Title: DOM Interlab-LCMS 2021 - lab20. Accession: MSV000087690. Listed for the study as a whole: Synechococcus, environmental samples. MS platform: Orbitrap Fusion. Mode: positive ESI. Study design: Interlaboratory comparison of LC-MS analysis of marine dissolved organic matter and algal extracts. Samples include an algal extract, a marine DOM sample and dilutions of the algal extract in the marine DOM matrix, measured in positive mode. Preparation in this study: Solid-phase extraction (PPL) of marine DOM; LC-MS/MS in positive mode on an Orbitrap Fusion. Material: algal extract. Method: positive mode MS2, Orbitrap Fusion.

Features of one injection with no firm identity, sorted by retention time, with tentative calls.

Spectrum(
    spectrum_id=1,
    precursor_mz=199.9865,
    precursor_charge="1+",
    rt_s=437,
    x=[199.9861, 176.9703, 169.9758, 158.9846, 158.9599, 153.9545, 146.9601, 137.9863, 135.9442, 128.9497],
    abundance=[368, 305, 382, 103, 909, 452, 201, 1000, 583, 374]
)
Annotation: Likely inorganic or metal-containing ion. (p = 0.80)

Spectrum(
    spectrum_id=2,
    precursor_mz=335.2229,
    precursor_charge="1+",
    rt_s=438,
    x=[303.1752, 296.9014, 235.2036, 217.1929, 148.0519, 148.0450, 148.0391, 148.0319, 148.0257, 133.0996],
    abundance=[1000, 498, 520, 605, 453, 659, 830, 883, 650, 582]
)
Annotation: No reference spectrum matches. No formula scored well. Fragments with one fitting formula: 133.0996 C10H13+.

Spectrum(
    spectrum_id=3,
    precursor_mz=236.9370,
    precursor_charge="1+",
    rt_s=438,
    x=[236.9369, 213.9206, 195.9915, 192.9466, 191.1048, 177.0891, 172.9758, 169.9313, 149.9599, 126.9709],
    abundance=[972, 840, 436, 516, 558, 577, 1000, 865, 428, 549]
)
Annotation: Likely inorganic or metal-containing ion. (p = 0.80)

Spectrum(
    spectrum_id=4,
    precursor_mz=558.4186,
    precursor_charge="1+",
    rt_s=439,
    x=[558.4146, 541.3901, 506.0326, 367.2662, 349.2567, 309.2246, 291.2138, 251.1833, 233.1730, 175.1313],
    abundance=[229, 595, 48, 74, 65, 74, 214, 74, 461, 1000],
    label=["precursor", "C27H57O10+", "", "C18H39O7+", "", "C15H33O6+", "C15H31O5+", "C12H27O5+", "C12H25O4+", "C9H19O3+"]
)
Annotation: [M+NH4]+ of C27H56O10; a weak lead is PPG (9), CC(O)COC(C)COC(C)COC(C)COC(C)COC(C)COC(C)COC(C)COC(C)CO or something close to it. (p = 0.54).
Possible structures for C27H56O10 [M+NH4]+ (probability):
- 0.18 PPG (9), CC(O)COC(C)COC(C)COC(C)COC(C)COC(C)COC(C)COC(C)COC(C)CO
- 0.82 other

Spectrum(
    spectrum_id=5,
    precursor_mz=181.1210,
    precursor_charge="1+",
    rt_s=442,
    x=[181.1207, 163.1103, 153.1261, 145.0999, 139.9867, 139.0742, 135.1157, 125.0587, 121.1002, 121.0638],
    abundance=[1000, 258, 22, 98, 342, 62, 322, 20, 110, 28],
    label=["precursor", "C11H15O+", "C10H17O+", "C11H13+", "", "C8H11O2+", "C10H15+", "C7H9O2+", "C9H13+", "C8H9O+"]
)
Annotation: The ion is C11H17O2+. (p = 1.00)

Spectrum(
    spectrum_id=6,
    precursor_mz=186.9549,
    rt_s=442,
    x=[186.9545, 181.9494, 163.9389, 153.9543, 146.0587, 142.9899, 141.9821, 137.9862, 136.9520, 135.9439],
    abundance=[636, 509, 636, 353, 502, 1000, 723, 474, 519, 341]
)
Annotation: Likely inorganic or metal-containing ion. (p = 0.80)

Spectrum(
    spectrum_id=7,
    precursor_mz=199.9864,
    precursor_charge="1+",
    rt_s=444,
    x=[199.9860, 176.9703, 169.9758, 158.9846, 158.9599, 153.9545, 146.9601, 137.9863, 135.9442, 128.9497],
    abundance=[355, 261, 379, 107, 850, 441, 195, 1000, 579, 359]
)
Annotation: Likely inorganic or metal-containing ion. (p = 0.80)

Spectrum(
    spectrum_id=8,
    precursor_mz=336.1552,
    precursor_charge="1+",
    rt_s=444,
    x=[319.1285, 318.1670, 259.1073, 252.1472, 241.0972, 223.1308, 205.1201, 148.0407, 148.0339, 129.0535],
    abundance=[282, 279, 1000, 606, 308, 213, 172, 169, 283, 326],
    label=["C15H24ClO5+", "", "C13H20ClO3+", "", "C13H18ClO2+", "C13H19O3+", "C13H17O2+", "", "", "C6H9O3+"]
)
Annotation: C15H27ClNO5+; most likely C15H23ClO5 as [M+NH4]+. No structure assigned. This scan alone may not settle the call. (p = 0.73)

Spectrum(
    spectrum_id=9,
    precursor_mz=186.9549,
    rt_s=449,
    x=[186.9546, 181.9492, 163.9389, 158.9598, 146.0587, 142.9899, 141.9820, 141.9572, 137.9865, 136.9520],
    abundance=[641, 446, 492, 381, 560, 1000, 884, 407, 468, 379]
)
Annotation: Likely inorganic or metal-containing ion. (p = 0.80)

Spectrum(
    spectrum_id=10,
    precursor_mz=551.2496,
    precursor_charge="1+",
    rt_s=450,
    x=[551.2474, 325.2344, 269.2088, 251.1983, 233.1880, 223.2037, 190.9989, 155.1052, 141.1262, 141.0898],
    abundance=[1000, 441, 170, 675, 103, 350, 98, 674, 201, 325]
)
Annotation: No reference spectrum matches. Formula candidates: C26H39N4O7S+ (100% of fragment height). Fragments with one fitting formula: 155.1052 C9H15O2+, 141.1262 C9H17O+, 141.0898 C8H13O2+.

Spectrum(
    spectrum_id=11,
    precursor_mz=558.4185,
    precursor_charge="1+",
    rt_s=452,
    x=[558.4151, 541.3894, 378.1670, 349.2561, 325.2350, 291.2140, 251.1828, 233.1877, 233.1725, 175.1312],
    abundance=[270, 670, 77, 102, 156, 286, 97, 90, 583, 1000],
    label=["precursor", "C27H57O10+", "", "", "", "C15H31O5+", "C12H27O5+", "C16H25O+", "C12H25O4+", "C9H19O3+"]
)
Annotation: [M+NH4]+ of C27H56O10; a weak lead is PPG (9), CC(O)COC(C)COC(C)COC(C)COC(C)COC(C)COC(C)COC(C)COC(C)CO or something close to it. (p = 0.54).
Possible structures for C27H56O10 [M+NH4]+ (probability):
- 0.18 PPG (9), CC(O)COC(C)COC(C)COC(C)COC(C)COC(C)COC(C)COC(C)COC(C)CO
- 0.82 other

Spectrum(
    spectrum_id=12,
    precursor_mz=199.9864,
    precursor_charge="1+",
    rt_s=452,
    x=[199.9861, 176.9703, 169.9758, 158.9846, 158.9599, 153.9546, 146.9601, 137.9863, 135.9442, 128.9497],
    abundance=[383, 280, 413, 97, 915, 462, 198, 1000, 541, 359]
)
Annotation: Likely inorganic or metal-containing ion. (p = 0.80)

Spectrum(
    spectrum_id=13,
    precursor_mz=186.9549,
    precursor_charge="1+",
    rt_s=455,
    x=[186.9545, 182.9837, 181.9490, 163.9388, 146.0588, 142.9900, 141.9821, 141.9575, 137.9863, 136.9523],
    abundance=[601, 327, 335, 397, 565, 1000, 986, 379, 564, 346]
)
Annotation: Likely inorganic or metal-containing ion. (p = 0.80)

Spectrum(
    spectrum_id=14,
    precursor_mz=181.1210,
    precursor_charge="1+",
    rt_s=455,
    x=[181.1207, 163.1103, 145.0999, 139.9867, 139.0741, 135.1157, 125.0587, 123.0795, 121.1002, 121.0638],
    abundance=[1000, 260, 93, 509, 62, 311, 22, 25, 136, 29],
    label=["precursor", "C11H15O+", "C11H13+", "", "C8H11O2+", "C10H15+", "C7H9O2+", "C8H11O+", "C9H13+", "C8H9O+"]
)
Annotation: The ion is C11H17O2+. (p = 1.00)

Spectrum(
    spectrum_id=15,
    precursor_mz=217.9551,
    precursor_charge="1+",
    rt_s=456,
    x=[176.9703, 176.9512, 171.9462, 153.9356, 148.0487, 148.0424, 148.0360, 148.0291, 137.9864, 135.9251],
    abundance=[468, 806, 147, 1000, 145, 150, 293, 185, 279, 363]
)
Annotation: Likely inorganic or metal-containing ion. (p = 0.80)

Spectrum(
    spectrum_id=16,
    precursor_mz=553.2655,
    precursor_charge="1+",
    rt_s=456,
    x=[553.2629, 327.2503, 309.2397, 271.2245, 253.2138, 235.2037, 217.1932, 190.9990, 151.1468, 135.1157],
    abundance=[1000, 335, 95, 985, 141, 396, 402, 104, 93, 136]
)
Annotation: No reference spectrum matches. Formula candidates: C21H45O16+ (92% of fragment height). The first would be C21H44O16 as [M+H]+. If C21H45O16+: main product ions: 327.2503 C19H35O4+, 309.2397 C19H33O3+, 271.2245 C16H31O3+, 253.2138 C16H29O2+, 235.2037 C16H27O+, 217.1932 C16H25+, 151.1468 C11H19+, 135.1157 C10H15+.

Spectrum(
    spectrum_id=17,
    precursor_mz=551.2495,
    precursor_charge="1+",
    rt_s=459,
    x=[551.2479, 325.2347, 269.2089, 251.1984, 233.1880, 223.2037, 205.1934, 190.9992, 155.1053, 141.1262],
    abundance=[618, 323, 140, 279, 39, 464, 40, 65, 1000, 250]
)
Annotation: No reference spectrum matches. Formula candidates: C26H39N4O7S+ (100% of fragment height). Fragments with one fitting formula: 155.1053 C9H15O2+, 141.1262 C9H17O+.

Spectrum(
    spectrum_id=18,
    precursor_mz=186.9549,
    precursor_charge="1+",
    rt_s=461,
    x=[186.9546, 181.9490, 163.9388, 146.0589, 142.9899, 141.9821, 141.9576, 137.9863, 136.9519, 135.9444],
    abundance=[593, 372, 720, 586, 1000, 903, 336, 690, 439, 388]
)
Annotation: Likely inorganic or metal-containing ion. (p = 0.80)

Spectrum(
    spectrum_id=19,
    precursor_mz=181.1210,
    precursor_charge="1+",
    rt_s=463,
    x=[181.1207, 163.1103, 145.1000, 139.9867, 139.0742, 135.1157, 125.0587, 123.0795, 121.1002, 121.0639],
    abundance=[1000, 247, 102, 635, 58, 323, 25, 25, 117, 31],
    label=["precursor", "C11H15O+", "C11H13+", "", "C8H11O2+", "C10H15+", "", "", "C9H13+", "C8H9O+"]
)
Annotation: The ion is C11H17O2+. (p = 1.00)

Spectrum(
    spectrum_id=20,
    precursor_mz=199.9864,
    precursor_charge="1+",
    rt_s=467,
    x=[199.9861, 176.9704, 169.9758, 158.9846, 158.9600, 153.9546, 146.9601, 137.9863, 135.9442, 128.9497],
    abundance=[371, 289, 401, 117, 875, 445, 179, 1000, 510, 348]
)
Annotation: Likely inorganic or metal-containing ion. (p = 0.80)

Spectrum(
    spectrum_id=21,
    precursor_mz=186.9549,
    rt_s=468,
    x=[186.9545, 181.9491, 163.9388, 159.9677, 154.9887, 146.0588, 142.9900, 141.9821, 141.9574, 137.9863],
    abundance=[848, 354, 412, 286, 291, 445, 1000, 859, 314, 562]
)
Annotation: Likely inorganic or metal-containing ion. (p = 0.80)

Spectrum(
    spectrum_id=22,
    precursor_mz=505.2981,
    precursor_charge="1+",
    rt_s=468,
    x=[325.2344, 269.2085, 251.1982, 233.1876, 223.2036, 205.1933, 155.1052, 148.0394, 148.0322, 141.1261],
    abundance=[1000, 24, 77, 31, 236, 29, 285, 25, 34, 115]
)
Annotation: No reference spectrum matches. Formula candidates: C25H45O10+ (77% of fragment height). The first would be C25H44O10 as [M+H]+. If C25H45O10+: fragment formulas: 325.2344 C19H33O4+, 251.1982 C16H27O2+, 223.2036 C15H27O+, 155.1052 C9H15O2+, 141.1261 C9H17O+. Precursor loses C6H12O6 to 325.2344.

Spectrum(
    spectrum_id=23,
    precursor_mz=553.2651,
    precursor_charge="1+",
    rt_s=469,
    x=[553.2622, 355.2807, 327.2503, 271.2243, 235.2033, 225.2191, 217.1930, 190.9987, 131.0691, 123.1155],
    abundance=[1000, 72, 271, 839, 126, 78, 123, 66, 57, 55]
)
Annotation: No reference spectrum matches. Formula candidates: C26H41N4O7S+ (100% of fragment height). Fragments with one fitting formula: 131.0691 C6H11O3+, 123.1155 C9H15+.

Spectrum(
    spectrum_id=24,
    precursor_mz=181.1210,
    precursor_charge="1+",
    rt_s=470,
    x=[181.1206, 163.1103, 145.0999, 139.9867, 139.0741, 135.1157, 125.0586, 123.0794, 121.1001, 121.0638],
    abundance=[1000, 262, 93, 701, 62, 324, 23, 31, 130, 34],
    label=["precursor", "C11H15O+", "C11H13+", "", "C8H11O2+", "C10H15+", "", "C8H11O+", "C9H13+", "C8H9O+"]
)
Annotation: The ion is C11H17O2+. (p = 1.00)

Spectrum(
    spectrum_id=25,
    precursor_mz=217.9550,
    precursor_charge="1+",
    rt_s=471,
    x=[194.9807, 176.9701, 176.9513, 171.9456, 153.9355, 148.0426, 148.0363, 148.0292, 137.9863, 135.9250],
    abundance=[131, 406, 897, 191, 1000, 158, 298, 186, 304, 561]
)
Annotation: Likely inorganic or metal-containing ion. (p = 0.80)

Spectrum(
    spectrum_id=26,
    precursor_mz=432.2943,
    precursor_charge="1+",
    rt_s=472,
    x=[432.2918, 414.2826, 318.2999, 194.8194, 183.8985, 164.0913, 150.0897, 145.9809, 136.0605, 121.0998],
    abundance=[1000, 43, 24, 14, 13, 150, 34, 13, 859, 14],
    label=["precursor", "C23H36N5O2+", "", "", "", "C7H10N5+", "", "", "C5H6N5+", ""]
)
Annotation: C23H38N5O3+; most likely C23H37N5O3 as [M+H]+. No structure assigned. (p = 0.88).
Possible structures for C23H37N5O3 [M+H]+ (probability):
- 0.14 O=C(O)CCCCCCCCCCCCCCCCC(=O)Nc1ncnc2nc[nH]c12 (in silico)
- 0.11 10-(6-aminopurin-9-yl)-8-oxooctadecanoic acid, CCCCCCCCC(CC(=O)CCCCCCC(=O)O)n1cnc2c(N)ncnc21
- 0.07 9-(6-aminopurin-9-yl)-8-oxooctadecanoic acid, CCCCCCCCCC(C(=O)CCCCCCC(=O)O)n1cnc2c(N)ncnc21
- 0.68 other

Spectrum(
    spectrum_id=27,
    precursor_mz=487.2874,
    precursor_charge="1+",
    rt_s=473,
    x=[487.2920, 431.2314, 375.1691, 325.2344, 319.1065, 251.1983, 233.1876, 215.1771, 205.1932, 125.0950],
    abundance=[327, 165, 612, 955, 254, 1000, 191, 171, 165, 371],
    label=["precursor", "", "", "C19H33O4+", "", "C16H27O2+", "C16H25O+", "C16H23+", "C15H25+", "C8H13O+"]
)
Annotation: Ion formula probably C26H39N4O5+. Another ion of the same compound would help confirm this. (p = 0.66)

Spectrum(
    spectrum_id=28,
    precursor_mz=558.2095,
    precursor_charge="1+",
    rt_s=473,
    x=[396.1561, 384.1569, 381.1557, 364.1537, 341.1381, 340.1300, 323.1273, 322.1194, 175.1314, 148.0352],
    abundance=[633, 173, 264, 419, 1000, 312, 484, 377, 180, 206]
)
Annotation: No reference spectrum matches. No formula scored well. Precursor loses C6H10O5 to 396.1561.

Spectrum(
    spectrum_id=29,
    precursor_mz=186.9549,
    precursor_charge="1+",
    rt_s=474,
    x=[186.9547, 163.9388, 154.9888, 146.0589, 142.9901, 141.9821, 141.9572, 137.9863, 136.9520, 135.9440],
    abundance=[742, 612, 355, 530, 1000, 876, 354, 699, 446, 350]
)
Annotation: Likely inorganic or metal-containing ion. (p = 0.80)

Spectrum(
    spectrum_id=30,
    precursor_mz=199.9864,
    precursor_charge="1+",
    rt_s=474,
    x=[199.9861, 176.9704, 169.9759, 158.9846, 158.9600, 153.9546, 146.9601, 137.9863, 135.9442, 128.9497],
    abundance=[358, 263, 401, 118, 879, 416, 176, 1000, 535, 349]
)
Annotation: Likely inorganic or metal-containing ion. (p = 0.80)
